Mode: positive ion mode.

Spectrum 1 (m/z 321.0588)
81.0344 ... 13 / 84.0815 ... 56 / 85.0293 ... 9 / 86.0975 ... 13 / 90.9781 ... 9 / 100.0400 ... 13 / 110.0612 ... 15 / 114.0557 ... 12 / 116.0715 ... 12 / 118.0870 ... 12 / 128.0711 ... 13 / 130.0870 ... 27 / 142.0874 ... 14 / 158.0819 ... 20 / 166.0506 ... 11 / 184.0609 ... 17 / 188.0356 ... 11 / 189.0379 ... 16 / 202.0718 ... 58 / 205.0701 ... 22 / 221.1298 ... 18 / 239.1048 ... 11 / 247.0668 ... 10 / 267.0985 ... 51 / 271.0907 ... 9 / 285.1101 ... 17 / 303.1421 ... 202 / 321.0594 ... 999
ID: Fragments with one fitting formula: 158.0819 C7H12NO3+, 130.0870 C6H12NO2+, 128.0711 C6H10NO2+, 118.0870 C5H12NO2+, 116.0715 C5H10NO2+, 114.0557 C5H8NO2+, 100.0400 C4H6NO2+, 84.0815 C5H10N+. Eluted at 19 s.

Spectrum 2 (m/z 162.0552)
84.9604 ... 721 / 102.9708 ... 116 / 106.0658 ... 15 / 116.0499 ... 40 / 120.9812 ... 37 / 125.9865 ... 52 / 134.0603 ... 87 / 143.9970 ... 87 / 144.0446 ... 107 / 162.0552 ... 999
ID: Tentative composition C9H8NO2+. Eluted at 46 s.

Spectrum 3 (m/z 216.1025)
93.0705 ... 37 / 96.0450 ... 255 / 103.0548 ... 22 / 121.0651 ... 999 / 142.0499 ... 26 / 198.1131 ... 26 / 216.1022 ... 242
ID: Ion C13H14NO2+, likely [M+H]+ of C13H13NO2; structure open. Eluted at 134 s.
Assigned peaks: 216.1022 C13H14NO2+ precursor | 121.0651 C8H9O+ | 96.0450 C5H6NO+

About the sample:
Species: Mus musculus
Mass spectrometer: Q Exactive
Material: feces
Health: healthy
Extract: methanol-water (4:1)
Method: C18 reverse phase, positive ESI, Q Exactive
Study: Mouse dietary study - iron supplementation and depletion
